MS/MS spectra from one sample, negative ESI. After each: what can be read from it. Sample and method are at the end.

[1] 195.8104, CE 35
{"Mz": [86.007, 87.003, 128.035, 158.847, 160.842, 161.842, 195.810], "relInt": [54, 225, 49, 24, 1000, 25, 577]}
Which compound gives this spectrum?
Reads as inorganic or metal-containing ion. This scan alone may not settle the call. Confidence 0.74. It comes off at 818 s.

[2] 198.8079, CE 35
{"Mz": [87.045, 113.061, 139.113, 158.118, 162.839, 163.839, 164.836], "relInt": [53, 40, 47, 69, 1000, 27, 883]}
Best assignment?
Reads as inorganic or metal-containing ion. Confidence 0.80. The spectrum may be mixed. It comes off at 541 s.

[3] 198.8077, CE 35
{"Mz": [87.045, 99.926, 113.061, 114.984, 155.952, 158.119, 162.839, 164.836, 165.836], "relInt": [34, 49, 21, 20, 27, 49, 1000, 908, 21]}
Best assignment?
Reads as inorganic or metal-containing ion. Confidence 0.80. The spectrum may be mixed. It comes off at 837 s.

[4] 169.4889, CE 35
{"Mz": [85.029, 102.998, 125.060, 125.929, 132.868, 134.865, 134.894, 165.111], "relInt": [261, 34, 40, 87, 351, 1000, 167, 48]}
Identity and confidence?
Reads as inorganic or metal-containing ion. Confidence 0.80. It comes off at 670 s.

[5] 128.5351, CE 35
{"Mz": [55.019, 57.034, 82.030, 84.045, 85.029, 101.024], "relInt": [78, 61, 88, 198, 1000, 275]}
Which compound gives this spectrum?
No formula scored well. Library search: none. It comes off at 544 s.

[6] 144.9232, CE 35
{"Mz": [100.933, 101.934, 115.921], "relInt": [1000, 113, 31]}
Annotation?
Reads as inorganic or metal-containing ion. Confidence 0.80. It comes off at 781 s.

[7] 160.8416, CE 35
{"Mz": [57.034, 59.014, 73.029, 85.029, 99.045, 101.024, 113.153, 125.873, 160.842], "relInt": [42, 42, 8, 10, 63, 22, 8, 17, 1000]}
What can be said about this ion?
No formula scored well. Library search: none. It comes off at 564 s.

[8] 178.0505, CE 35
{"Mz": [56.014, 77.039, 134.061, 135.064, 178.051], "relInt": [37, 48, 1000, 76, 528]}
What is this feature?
Tentatively Hippuric acid, O=C(O)CNC(=O)c1ccccc1 (C9H9NO3, [M-H]-). Confidence 0.69. It comes off at 551 s.
Peak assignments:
- 178.051 precursor
- 134.061 C8H8NO-
- 77.039 C6H5-
Chance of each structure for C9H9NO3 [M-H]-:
- Hippuric acid, O=C(O)CNC(=O)c1ccccc1 (0.69)
- not listed (0.31)

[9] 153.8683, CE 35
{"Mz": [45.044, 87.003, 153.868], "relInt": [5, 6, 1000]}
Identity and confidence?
Reads as inorganic or metal-containing ion. This scan alone may not settle the call. Confidence 0.78. It comes off at 630 s.

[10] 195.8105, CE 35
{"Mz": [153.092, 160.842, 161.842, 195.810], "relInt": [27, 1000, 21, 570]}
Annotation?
Reads as inorganic or metal-containing ion. Confidence 0.80. It comes off at 528 s.

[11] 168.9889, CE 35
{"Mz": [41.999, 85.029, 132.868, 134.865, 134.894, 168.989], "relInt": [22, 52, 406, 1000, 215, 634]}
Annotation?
Reads as inorganic or metal-containing ion. This scan alone may not settle the call. Confidence 0.78. It comes off at 594 s.

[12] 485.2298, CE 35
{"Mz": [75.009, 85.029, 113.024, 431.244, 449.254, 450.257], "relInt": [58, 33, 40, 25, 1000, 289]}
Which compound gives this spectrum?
Likely formula C25H38O7 ([M+Cl]-, ion C25H38ClO7-). Confidence 0.81. It comes off at 516 s.
Peak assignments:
- 449.254 C25H37O7-
- 113.024 C5H5O3-
- 75.009 C2H3O3-
Chance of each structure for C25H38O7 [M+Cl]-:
- CC12C=CCC1C1CCC3CC(OC4OC(C(=O)O)C(O)C(O)C4O)CCC3(C)C1CC2 (0.30)
- not listed (0.70)

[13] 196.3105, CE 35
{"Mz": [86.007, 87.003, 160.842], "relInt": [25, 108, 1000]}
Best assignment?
Reads as inorganic or metal-containing ion. This scan alone may not settle the call. Confidence 0.78. It comes off at 618 s.

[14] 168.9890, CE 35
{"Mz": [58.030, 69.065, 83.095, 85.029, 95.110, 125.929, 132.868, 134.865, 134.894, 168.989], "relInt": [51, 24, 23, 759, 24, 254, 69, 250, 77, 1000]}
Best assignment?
Reads as inorganic or metal-containing ion. This scan alone may not settle the call. Confidence 0.78. It comes off at 795 s.

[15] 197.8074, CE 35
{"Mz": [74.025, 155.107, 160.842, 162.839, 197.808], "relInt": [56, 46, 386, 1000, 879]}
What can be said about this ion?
Reads as inorganic or metal-containing ion. Confidence 0.65. It comes off at 530 s.

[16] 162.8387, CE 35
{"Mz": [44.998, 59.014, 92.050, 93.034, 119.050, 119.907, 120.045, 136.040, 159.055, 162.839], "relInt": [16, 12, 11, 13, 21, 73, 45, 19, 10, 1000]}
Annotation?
Reads as inorganic or metal-containing ion. This scan alone may not settle the call. Confidence 0.78. It comes off at 575 s.

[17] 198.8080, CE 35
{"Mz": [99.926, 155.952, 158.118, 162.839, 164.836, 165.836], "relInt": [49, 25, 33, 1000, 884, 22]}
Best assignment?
Reads as inorganic or metal-containing ion. Confidence 0.80. The spectrum may be mixed. It comes off at 730 s.

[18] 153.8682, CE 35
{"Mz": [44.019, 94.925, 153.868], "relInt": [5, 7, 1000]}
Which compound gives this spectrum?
Reads as inorganic or metal-containing ion. This scan alone may not settle the call. Confidence 0.78. It comes off at 624 s.

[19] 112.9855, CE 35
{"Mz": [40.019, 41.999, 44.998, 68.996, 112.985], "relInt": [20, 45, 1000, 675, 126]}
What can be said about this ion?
Composition C2F3O2-; not identified further. Much of the strong signal is not assigned to this ion. It comes off at 788 s.

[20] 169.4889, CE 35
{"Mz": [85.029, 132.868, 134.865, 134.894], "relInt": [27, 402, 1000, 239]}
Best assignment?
Reads as inorganic or metal-containing ion. Confidence 0.80. It comes off at 592 s.

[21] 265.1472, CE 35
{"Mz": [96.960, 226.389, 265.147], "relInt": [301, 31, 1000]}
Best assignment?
Tentatively Dodecyl sulfate, CCCCCCCCCCCCOS(=O)(=O)O or a related isomer (C12H26O4S, [M-H]-). This scan alone may not settle the call. Confidence 0.62. It comes off at 676 s.
Peak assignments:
- 265.147 precursor
- 96.960 HO4S-
Chance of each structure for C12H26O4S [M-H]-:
- Dodecyl sulfate, CCCCCCCCCCCCOS(=O)(=O)O (0.62)
- not listed (0.38)

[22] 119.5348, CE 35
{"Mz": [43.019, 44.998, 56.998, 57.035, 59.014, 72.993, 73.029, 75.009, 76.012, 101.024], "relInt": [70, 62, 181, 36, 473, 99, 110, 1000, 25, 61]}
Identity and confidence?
No formula scored well. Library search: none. It comes off at 521 s.

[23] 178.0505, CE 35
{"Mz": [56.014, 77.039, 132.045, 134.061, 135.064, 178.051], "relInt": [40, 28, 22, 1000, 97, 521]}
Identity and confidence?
Tentatively Hippuric acid, O=C(O)CNC(=O)c1ccccc1 (C9H9NO3, [M-H]-). Confidence 0.69. It comes off at 775 s.
Peak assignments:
- 178.051 precursor
- 134.061 C8H8NO-
- 56.014 C2H2NO-
Chance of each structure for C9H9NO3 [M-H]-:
- Hippuric acid, O=C(O)CNC(=O)c1ccccc1 (0.69)
- not listed (0.31)

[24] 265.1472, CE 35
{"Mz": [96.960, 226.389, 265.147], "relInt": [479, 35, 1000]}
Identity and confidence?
Tentatively Dodecyl sulfate, CCCCCCCCCCCCOS(=O)(=O)O or a related isomer (C12H26O4S, [M-H]-). This scan alone may not settle the call. Confidence 0.62. It comes off at 653 s.
Peak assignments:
- 265.147 precursor
- 96.960 HO4S-
Chance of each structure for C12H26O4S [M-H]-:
- Dodecyl sulfate, CCCCCCCCCCCCOS(=O)(=O)O (0.62)
- not listed (0.38)

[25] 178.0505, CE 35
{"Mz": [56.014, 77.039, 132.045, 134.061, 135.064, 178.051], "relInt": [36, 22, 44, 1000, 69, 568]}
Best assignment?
Tentatively Hippuric acid, O=C(O)CNC(=O)c1ccccc1 (C9H9NO3, [M-H]-). Confidence 0.69. It comes off at 748 s.
Peak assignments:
- 178.051 precursor
- 134.061 C8H8NO-
- 132.045 C8H6NO-
Chance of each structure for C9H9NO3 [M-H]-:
- Hippuric acid, O=C(O)CNC(=O)c1ccccc1 (0.69)
- not listed (0.31)

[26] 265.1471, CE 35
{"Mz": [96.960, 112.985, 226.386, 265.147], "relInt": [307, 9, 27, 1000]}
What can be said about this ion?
Dodecyl sulfate, CCCCCCCCCCCCOS(=O)(=O)O or a close isomer (C12H26O4S, [M-H]-). Confidence 0.91. It comes off at 721 s.
Peak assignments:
- 265.147 precursor
- 96.960 HO4S-
Chance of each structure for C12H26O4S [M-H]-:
- Dodecyl sulfate, CCCCCCCCCCCCOS(=O)(=O)O (0.91)
- not listed (0.09)

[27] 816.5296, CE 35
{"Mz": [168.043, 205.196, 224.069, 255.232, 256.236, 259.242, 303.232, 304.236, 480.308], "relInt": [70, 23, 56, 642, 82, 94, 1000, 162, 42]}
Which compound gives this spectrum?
Likely the lipid PC 36:4 (C44H80NO8P, [M+Cl]-). Confidence 0.79. It comes off at 543 s.
Peak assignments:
- 303.232 C20H31O2-
- 259.242 C19H31-
- 255.232 C16H31O2-

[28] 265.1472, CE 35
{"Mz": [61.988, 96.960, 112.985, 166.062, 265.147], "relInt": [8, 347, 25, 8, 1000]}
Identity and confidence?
Likely Dodecyl sulfate, CCCCCCCCCCCCOS(=O)(=O)O or a close isomer (C12H26O4S, [M-H]-). Confidence 0.75. It comes off at 805 s.
Peak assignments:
- 265.147 precursor
- 96.960 HO4S-
Chance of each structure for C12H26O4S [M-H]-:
- Dodecyl sulfate, CCCCCCCCCCCCOS(=O)(=O)O (0.75)
- not listed (0.25)

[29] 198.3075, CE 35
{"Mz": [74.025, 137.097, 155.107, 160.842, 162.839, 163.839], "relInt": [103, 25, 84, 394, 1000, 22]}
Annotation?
No formula scored well. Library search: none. It comes off at 500 s.

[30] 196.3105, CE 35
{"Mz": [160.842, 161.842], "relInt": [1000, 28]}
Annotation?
Reads as inorganic or metal-containing ion. Confidence 0.80. It comes off at 559 s.

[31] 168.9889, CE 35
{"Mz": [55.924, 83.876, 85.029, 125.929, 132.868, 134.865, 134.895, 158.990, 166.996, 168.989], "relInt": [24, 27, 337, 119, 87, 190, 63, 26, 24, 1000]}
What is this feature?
Reads as inorganic or metal-containing ion. This scan alone may not settle the call. Confidence 0.78. It comes off at 723 s.

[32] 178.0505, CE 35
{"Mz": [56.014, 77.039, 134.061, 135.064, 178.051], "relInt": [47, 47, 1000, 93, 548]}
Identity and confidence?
Tentatively Hippuric acid, O=C(O)CNC(=O)c1ccccc1 (C9H9NO3, [M-H]-). Confidence 0.69. It comes off at 530 s.
Peak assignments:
- 178.051 precursor
- 134.061 C8H8NO-
- 77.039 C6H5-
- 56.014 C2H2NO-
Chance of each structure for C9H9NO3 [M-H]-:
- Hippuric acid, O=C(O)CNC(=O)c1ccccc1 (0.69)
- not listed (0.31)

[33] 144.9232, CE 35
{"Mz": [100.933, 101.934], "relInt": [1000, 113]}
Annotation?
Reads as inorganic or metal-containing ion. This scan alone may not settle the call. Confidence 0.76. It comes off at 701 s.

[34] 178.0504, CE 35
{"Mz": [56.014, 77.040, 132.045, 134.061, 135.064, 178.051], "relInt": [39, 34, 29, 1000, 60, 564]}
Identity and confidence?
Tentatively Hippuric acid, O=C(O)CNC(=O)c1ccccc1 (C9H9NO3, [M-H]-). Confidence 0.69. It comes off at 825 s.
Peak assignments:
- 178.051 precursor
- 134.061 C8H8NO-
Chance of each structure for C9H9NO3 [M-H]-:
- Hippuric acid, O=C(O)CNC(=O)c1ccccc1 (0.69)
- not listed (0.31)

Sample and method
Acquired on: Thermo Orbitrap Exploris 480
Run type: pooled QC
Sample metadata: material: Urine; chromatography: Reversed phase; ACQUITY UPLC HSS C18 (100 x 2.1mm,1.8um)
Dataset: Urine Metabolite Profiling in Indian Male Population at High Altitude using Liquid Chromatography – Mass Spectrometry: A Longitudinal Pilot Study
